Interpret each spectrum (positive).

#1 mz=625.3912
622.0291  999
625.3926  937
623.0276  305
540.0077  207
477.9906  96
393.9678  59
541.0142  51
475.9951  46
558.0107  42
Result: Ion formula C32H58NaO10+; adduct and structure open. Another ion of the same compound would help confirm this. Some main peaks are unassigned, so the spectrum may be mixed. Eluted at 376 s.

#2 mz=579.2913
301.1394  999 [C16H22NaO4+]
302.1367  128
184.0729  86
576.4172  54
303.1473  52
577.3942  43
Result: Tentative composition C32H44NaO8+. (p = 0.86). Eluted at 416 s.

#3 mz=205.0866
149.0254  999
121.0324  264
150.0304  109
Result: Ion formula C12H13O3+; adduct and structure open. This scan alone may not settle the call. Some main peaks are unassigned, so the spectrum may be mixed. Eluted at 381 s.

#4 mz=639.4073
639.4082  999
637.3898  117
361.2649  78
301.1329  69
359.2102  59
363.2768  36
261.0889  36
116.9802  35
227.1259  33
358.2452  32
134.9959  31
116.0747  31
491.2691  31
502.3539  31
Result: Ion formula C33H60NaO10+; adduct and structure open. Another ion of the same compound would help confirm this. Eluted at 420 s.

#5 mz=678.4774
247.2055  999 [C17H27O+]
291.2304  986 [C19H31O2+]
133.0871  633 [C6H13O3+]
177.1123  327 [C8H17O4+]
121.0687  261
165.0905  250 [C10H13O2+]
147.0804  222 [C10H11O+]
248.2097  185
292.2327  173
221.1401  163
184.0744  141 [C12H10NO+]
335.2583  137 [C21H35O3+]
149.0970  133 [C10H13O+]
209.1167  126 [C12H17O3+]
661.4484  98 [C35H65O11+]
178.1165  95
191.1060  88 [C12H15O2+]
135.0824  85
273.2151  78
211.1298  76
163.1136  68
248.1749  61
Result: Tentatively CCCCCCCCCc1ccc(OCCOCCOCCOCCOCCOCCOCCOCCOCCOCCO)cc1 or a related isomer (C35H64O11, [M+NH4]+). (p = 0.50). Eluted at 393 s.
Chance of each structure for C35H64O11 [M+NH4]+: CCCCCCCCCc1ccc(OCCOCCOCCOCCOCCOCCOCCOCCOCCOCCO)cc1: 0.27 | CCCCCCC(C)(C)c1ccc(OCCOCCOCCOCCOCCOCCOCCOCCOCCOCCO)cc1: 0.16 | CC(C)CC(C)CC(C)c1ccc(OCCOCCOCCOCCOCCOCCOCCOCCOCCOCCO)cc1: 0.04 | something else: 0.53

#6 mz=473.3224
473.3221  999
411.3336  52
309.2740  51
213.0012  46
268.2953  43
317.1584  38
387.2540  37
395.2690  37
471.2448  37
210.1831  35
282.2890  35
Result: Tentative composition C27H46NaO5+. This scan alone may not settle the call. Eluted at 344 s.

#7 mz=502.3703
247.2041  999 [C17H27O+]
121.0674  803
165.0954  562
291.2316  526
133.0872  514
359.2088  306 [C18H31O7+]
147.0802  302 [C10H11O+]
209.1183  275 [C12H17O3+]
149.0967  140 [C10H13O+]
292.2305  118
163.1063  114
184.0699  106
135.0874  103
315.1635  103
248.2100  98
359.1507  93
175.1122  92 [C12H15O+]
253.1506  92
485.3340  87
161.1001  85
123.0820  82
221.1522  82 [C14H21O2+]
Result: Tentatively CCCCCCCCCc1ccc(OCCOCCOCCOCCOCCOCCO)cc1 or a related isomer (C27H48O7, [M+NH4]+). Likely class: Benzene and substituted derivatives. (p = 0.51). Eluted at 395 s.
Chance of each structure for C27H48O7 [M+NH4]+: CCCCCCCCCc1ccc(OCCOCCOCCOCCOCCOCCO)cc1: 0.37 | CCCCCCC(C)(C)c1ccc(OCCOCCOCCOCCOCCOCCO)cc1: 0.29 | CCC(C)CCC(CC)c1ccc(OCCOCCOCCOCCOCCOCCO)cc1: 0.04 | something else: 0.30

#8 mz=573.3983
247.2039  999 [C17H27O+]
291.2293  478 [C19H31O2+]
121.0668  373
133.0907  325
165.0921  324 [C10H13O2+]
147.0848  253
135.0833  213
247.1538  151 [C12H23O5+]
248.2063  125
273.2212  120 [C19H29O+]
149.0924  111
209.1218  96
513.3038  95
191.1033  93
292.2335  92
297.2374  84
119.0903  82
221.1378  82
483.2464  72
465.2303  72
135.1192  70
219.1791  65
Result: Tentative composition C31H57O9+. Another ion of the same compound would help confirm this. (p = 0.71). Eluted at 394 s.

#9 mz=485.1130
149.0244  999
375.1680  466
190.9654  445
245.0132  414
485.1151  380 [C23H21F3N2NaO3S+ (precursor)]
172.9592  326 [C3F2N2NaOS+]
319.1084  308
299.1228  296
263.0477  177
247.0134  166
277.1428  124
174.9518  105
376.1680  101
184.0767  96
192.9666  95
150.0306  88
121.0288  75
208.9769  70
207.0172  64
433.0136  62
223.0629  60
228.0754  56
Result: Tentative composition C23H21F3N2NaO3S+. Another ion of the same compound would help confirm this. (p = 0.51). Eluted at 424 s.

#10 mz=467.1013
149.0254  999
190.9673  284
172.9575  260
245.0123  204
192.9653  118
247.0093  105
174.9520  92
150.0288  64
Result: Ion formula C23H25Cl2O6+; adduct and structure open. Another ion of the same compound would help confirm this. Some main peaks are unassigned, so the spectrum may be mixed. Eluted at 426 s.

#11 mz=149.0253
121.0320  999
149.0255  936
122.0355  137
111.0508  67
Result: Candidate ion formulas, none certain: C5H9O3S+, score 0.20. Eluted at 381 s.

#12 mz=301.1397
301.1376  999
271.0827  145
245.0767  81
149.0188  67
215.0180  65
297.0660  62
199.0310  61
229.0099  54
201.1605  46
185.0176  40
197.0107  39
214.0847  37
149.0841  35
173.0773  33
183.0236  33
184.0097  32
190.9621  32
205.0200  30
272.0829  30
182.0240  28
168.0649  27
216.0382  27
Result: Tentative composition C16H22NaO4+. This scan alone may not settle the call. Eluted at 380 s.

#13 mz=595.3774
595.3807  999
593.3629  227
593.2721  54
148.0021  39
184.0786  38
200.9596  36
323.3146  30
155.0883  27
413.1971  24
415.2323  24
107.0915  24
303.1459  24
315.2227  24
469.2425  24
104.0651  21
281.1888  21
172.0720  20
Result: Tentative composition C31H56NaO9+. Another ion of the same compound would help confirm this. Eluted at 419 s.

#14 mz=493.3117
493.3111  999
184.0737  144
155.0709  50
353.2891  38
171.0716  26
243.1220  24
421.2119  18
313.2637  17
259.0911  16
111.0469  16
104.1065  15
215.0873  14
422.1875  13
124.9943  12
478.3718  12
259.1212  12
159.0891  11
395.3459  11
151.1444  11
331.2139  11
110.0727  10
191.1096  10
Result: Small ions: 104.1065 C5H14NO+. Eluted at 374 s.

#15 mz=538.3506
184.0752  999 [C12H10NO+]
317.1359  504 [C11H26O8P+]
104.1111  205
520.3367  181 [C26H51NO7P+]
318.1367  113
185.0742  103
443.2368  69
337.2620  68
245.0733  65
105.1157  65
148.0021  62
145.1053  54
184.0291  48
395.2457  46
121.0893  46
411.2351  43
484.2558  43
520.2718  43
126.0221  42
521.3569  42
183.9735  42
285.0110  42
Result: A weak lead: LPC 18:1;O, C26H52NO8P, [M+H]+. (p = 0.59). Eluted at 307 s.

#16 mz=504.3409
445.2669  999 [C21H43NaO6P+]
446.2720  240
104.1101  227
146.9834  118 [C4H4O4P+]
504.3420  61 [C24H52NNaO6P+ (precursor)]
Result: A weak lead: LPC O-16:0, C24H52NO6P, [M+Na]+. (p = 0.60). Eluted at 362 s.

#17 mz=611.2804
317.1353  999
318.1357  180
245.0805  119 [C14H13O4+]
Result: Tentative composition C32H44NaO10+. (p = 0.59). Eluted at 305 s.

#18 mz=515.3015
253.1946  999 [C19H25+]
109.1042  590
461.2638  575
255.2092  563 [C19H27+]
254.2019  423
381.3021  203 [C23H41O4+]
213.1647  198 [C16H21+]
462.2744  191
147.1208  169 [C8H19S+]
214.1667  155
215.1766  147
149.1346  146
187.1460  145
254.1648  126
185.1262  123
157.1063  117
199.1540  113
197.1330  108 [C15H17+]
382.3155  107
271.2122  104
171.1189  102 [C10H19S+]
159.1245  100
Result: Likely formula C27H48O8S ([M+H-H2O]+, ion C27H47O7S+). Likely class: Steroids and steroid derivatives. This scan alone may not settle the call. (p = 0.76). Eluted at 320 s.

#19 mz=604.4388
261.2196  999 [C18H29O+]
305.2485  983 [C20H33O2+]
341.3014  690 [C21H41O3+]
147.0804  529 [C10H11O+]
342.3071  472
165.0935  457
133.0861  346
177.1113  324
121.0671  281
447.2590  280 [C22H39O9+]
306.2493  258
262.2178  257 [C17H28NO+]
328.2268  193 [C21H30NO2+]
98.9912  170
155.0167  139
301.1314  135
287.2344  130 [C20H31O+]
259.2027  128
587.3754  122
221.1626  116
148.0112  112
327.2081  105 [C25H27+]
Result: Tentative composition C32H62NO9+. This scan alone may not settle the call. (p = 0.89). Eluted at 403 s.

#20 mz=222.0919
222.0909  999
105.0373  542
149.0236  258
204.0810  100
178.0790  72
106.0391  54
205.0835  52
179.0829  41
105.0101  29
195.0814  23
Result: Ion formula C15H12NO+; adduct and structure open. This scan alone may not settle the call. Eluted at 346 s.

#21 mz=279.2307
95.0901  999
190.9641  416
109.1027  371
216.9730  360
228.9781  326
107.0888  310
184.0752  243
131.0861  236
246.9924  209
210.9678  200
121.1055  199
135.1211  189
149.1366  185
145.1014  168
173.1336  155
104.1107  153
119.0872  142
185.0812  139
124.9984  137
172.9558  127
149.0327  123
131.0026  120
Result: Tentative composition C18H31O2+. Some main peaks are unassigned, so the spectrum may be mixed. Eluted at 361 s.

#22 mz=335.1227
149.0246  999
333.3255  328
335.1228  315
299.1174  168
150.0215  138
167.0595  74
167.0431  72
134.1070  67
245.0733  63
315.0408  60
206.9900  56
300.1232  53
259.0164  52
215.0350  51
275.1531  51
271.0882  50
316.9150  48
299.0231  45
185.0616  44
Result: Tentative composition C19H20NaO4+. Another ion of the same compound would help confirm this. Eluted at 379 s.

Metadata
Source given for the study: animalia
Mass spectrometer: maXis
Preparation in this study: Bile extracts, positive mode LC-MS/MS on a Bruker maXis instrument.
Material: bile
Method: positive mode LC-MS/MS, maXis
Title: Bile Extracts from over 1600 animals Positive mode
